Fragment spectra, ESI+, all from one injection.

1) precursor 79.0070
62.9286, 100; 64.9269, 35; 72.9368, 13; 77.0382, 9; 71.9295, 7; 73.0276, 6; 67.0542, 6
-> Likely inorganic or metal-containing ion. RT 9.1 min.

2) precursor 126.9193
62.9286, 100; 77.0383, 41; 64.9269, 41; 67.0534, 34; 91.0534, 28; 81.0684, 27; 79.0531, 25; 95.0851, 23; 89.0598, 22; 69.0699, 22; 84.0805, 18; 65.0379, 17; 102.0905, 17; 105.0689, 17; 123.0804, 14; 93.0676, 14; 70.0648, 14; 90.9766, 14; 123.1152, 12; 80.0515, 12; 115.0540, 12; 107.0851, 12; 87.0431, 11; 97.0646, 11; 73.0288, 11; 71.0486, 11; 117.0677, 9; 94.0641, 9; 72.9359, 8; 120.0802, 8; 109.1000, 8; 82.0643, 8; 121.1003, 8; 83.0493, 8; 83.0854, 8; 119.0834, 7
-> Likely inorganic or metal-containing ion. A better scan would help confirm this. RT 2.7 min.

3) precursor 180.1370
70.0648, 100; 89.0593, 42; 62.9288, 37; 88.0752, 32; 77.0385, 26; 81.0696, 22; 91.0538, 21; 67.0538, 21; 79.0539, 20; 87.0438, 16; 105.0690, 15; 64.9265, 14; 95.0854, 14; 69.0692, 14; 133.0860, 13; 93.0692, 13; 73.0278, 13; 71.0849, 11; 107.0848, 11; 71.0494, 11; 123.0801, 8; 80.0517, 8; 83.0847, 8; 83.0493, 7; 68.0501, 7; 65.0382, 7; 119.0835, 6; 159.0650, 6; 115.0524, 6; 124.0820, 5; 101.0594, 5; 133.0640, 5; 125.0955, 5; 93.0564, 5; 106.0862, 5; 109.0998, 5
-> Best ion formula, uncertain: C11H18NO+. RT 3.8 min.
Assigned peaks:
125.0955 = C8H13O+ loss of C3H5N
107.0848 = C8H11+ loss of C3H7NO
105.0690 = C8H9+ loss of C3H9NO
95.0854 = C7H11+ loss of C4H7NO
93.0692 = C7H9+ loss of C4H9NO
91.0538 = C7H7+ loss of C4H11NO
88.0752 = C4H10NO+ loss of C7H8
83.0847 = C6H11+ loss of C5H7NO
83.0493 = C5H7O+ loss of C6H11N
81.0696 = C6H9+ loss of C5H9NO
79.0539 = C6H7+
77.0385 = C6H5+
71.0849 = C5H11+
71.0494 = C4H7O+
70.0648 = C4H8N+
69.0692 = C5H9+
68.0501 = C4H6N+
67.0538 = C5H7+
65.0382 = C5H5+

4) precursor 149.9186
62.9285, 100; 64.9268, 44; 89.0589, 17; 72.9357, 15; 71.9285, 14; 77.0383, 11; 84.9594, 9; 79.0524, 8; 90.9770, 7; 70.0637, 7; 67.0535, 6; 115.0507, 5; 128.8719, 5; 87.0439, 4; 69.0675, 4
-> Likely inorganic or metal-containing ion. RT 9.1 min.

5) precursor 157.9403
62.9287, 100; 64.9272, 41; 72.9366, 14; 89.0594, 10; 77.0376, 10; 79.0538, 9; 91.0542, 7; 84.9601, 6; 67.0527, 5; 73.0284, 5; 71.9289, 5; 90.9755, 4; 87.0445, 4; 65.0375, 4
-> Likely inorganic or metal-containing ion. RT 9.1 min.

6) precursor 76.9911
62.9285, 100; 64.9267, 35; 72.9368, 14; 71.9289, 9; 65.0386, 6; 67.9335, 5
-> Likely inorganic or metal-containing ion. RT 9.1 min.

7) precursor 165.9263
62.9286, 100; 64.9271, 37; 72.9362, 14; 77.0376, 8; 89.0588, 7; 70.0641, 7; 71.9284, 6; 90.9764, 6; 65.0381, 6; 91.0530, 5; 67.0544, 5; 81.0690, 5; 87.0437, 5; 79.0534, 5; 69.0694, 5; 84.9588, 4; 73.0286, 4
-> Likely inorganic or metal-containing ion. RT 9.1 min.

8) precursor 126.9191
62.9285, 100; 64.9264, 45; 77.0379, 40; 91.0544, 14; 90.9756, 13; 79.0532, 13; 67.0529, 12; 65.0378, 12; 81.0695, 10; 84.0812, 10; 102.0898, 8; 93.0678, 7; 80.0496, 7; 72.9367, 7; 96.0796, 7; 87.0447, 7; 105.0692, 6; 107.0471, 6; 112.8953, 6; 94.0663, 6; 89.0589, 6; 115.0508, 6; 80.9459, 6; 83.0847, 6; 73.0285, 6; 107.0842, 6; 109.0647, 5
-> Likely inorganic or metal-containing ion. RT 1.6 min.

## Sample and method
Acquired on: 6540 Q-TOF LC/MS
Preparation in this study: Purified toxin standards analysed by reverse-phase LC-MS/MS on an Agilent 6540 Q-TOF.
This injection: run type: standard; material: azaspiracid AZA-4
Title: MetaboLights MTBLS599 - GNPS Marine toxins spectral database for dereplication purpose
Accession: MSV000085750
